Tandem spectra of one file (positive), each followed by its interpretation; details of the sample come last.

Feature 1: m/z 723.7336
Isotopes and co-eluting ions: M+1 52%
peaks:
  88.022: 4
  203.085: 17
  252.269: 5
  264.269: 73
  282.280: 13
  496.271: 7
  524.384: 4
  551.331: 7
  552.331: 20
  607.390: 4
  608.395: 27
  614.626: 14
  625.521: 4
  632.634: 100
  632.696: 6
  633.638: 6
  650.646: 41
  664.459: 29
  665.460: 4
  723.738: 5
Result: Tentative composition C46H95N2O3+. Retention 557 s. Collision energy 21.

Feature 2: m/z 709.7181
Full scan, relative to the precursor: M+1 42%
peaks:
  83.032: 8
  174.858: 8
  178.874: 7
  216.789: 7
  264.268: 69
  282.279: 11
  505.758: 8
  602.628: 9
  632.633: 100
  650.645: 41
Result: Tentatively the lipid Cer 45:1;O2 (C45H89NO3, [M+NH4]+). Retention 557 s. Collision energy 21.
Fragment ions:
  650.645 C42H84NO3+ loss of C3H9N
  632.633 C42H82NO2+ loss of C3H11NO
  282.279 C18H36NO+
  264.268 C18H34N+

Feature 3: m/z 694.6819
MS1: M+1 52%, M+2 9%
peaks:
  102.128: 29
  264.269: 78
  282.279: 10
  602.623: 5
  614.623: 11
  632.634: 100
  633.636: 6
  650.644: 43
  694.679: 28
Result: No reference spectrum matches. Tentative formulas, best first: C43H88N3O3+ 0.85. If C43H88N3O3+: main product ions: 650.644 C42H84NO3+, 632.634 C42H82NO2+, 614.623 C42H80NO+, 602.623 C41H80NO+, 282.279 C18H36NO+, 264.269 C18H34N+, 102.128 C6H16N+. Retention 557 s. Collision energy 21.

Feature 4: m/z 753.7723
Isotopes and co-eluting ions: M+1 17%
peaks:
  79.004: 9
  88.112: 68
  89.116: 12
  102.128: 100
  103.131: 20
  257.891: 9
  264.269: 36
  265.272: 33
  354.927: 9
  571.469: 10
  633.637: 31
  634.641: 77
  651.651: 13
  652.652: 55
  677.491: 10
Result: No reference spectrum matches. No confident formula. Retention 558 s. Collision energy 21.

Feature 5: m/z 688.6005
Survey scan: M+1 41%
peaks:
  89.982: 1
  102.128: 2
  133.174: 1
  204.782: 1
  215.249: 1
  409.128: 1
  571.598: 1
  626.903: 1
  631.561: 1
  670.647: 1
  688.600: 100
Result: The ion is C42H83KNO3+. Another ion of the same compound would help confirm this. Retention 558 s. Collision energy 21.

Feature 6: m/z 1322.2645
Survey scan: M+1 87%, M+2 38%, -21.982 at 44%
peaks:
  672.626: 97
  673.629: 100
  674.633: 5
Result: Tentative composition C84H166N2NaO6+. Much of the strong signal is not assigned to this ion. Retention 558 s. Collision energy 21.

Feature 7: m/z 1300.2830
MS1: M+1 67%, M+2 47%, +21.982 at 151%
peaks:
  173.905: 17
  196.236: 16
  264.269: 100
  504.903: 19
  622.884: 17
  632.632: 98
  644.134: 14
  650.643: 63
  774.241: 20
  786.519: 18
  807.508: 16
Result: Tentative composition C84H167N2O6+. Another ion of the same compound would help confirm this. Much of the strong signal is not assigned to this ion. Retention 559 s. Collision energy 21.

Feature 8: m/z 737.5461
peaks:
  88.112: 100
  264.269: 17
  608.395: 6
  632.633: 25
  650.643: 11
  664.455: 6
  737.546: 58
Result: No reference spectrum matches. Tentative formulas, best first: C45H73N2O6+ 0.11. The spectrum may be mixed. Retention 560 s. Collision energy 21.

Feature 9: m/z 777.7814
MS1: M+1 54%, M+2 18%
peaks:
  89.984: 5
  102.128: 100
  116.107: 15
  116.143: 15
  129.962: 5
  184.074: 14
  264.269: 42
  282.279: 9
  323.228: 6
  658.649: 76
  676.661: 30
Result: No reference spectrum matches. No confident formula. Retention 560 s. Collision energy 21.

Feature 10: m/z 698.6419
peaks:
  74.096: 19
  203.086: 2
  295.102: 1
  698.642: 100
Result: Tentatively the lipid Cer 44:2;O2 (C44H85NO3, [M+Na]+). Another ion of the same compound would help confirm this. The spectrum may be mixed. Retention 561 s. Collision energy 21.
Fragment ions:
  698.642 C44H85NNaO3+ precursor
  74.096 C4H12N+

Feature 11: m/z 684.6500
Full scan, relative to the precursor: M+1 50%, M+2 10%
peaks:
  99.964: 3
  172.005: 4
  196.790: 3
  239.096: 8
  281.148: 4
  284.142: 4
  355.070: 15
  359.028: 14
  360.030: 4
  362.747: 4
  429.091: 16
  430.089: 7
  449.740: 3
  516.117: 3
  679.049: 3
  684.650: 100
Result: Tentative composition C42H86NO5+. A better scan would help confirm this. Retention 561 s. Collision energy 21.

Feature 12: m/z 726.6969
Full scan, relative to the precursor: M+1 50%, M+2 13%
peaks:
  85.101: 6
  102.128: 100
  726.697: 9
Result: Tentative composition C45H92NO5+. Retention 561 s. Collision energy 21.
Fragment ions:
  726.697 C45H92NO5+ precursor
  85.101 C6H13+

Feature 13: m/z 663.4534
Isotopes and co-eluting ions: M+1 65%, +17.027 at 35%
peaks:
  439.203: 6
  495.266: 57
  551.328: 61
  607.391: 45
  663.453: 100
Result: Likely Tris(2,4-di-tert-butylphenyl)phosphate, CC(C)(C)c1ccc(OP(=O)(Oc2ccc(C(C)(C)C)cc2C(C)(C)C)Oc2ccc(C(C)(C)C)cc2C(C)(C)C)c(C(C)(C)C)c1 (C42H63O4P, [M+H]+). Likely class: Organic phosphoric acids and derivatives. Retention 562 s. Collision energy 21.
Fragment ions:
  663.453 C42H64O4P+ precursor
  607.391 C38H56O4P+ loss of C4H8
  551.328 C34H48O4P+ loss of C8H16
  495.266 C30H40O4P+ loss of C12H24
  439.203 C26H32O4P+
Structure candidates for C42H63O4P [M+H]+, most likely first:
  Tris(2,4-di-tert-butylphenyl)phosphate, CC(C)(C)c1ccc(OP(=O)(Oc2ccc(C(C)(C)C)cc2C(C)(C)C)Oc2ccc(C(C)(C)C)cc2C(C)(C)C)c(C(C)(C)C)c1 (81%)
  none of these (19%)

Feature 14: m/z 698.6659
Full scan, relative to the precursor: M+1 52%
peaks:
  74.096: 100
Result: Tentative composition C43H88NO5+. Retention 562 s. Collision energy 21.
Fragment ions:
  74.096 C4H12N+

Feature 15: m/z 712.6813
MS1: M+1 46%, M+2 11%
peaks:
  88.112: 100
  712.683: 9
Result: Tentative composition C44H90NO5+. A better scan would help confirm this. Retention 562 s. Collision energy 21.

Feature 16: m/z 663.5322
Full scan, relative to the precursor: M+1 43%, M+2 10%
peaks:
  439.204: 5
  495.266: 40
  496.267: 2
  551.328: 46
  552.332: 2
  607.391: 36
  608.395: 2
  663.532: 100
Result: The ion is C39H76KO5+. Another ion of the same compound would help confirm this. Retention 562 s. Collision energy 21.

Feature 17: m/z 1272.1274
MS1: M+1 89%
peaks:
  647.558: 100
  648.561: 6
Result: Tentative composition C78H152NaO10+. Much of the strong signal is not assigned to this ion. Retention 563 s. Collision energy 21.

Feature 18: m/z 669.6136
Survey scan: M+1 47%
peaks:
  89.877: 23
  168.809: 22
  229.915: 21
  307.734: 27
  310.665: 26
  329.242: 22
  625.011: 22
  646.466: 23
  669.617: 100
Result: Reads as inorganic or metal-containing ion. Retention 563 s. Collision energy 21.

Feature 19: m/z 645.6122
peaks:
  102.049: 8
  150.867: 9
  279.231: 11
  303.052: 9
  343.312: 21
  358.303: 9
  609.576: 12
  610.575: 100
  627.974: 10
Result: Reads as inorganic or metal-containing ion. Retention 564 s. Collision energy 21.

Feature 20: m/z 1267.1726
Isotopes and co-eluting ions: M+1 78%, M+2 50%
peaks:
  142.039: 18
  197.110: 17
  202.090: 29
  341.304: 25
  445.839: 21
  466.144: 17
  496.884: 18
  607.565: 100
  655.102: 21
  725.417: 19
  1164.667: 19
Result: The ion is C78H156NO10+. Another ion of the same compound would help confirm this. Much of the strong signal is not assigned to this ion. Retention 564 s. Collision energy 21.

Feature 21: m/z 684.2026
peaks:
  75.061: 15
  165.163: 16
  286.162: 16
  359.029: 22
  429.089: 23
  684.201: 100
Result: Reads as siloxane background ion. A better scan would help confirm this. The spectrum may be mixed. Retention 566 s. Collision energy 21.

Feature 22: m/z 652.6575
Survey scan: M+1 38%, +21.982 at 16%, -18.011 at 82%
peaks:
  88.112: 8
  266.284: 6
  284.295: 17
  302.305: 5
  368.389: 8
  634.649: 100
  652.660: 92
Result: Likely the lipid Cer 42:0;O2 (C42H85NO3, [M+H]+). Retention 567 s. Collision energy 21.
Fragment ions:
  652.660 C42H86NO3+ precursor
  634.649 C42H84NO2+ loss of H2O
  368.389 C24H50NO+
  302.305 C18H40NO2+
  284.295 C18H38NO+
  266.284 C18H36N+
  88.112 C5H14N+

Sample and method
Organism or sample type: Homo sapiens; human cytomegalovirus
Mass spectrometer: Thermo Orbitrap Exploris 240
Treatment: HCMV infection with vehicle (water)
Material: cultured primary fibroblast cells
Strain: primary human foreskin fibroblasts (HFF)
Time: 72 hours post infection
Method: positive mode, reversed phase C18
Sample: dna synthesis inhibtor: H20 Time
Title: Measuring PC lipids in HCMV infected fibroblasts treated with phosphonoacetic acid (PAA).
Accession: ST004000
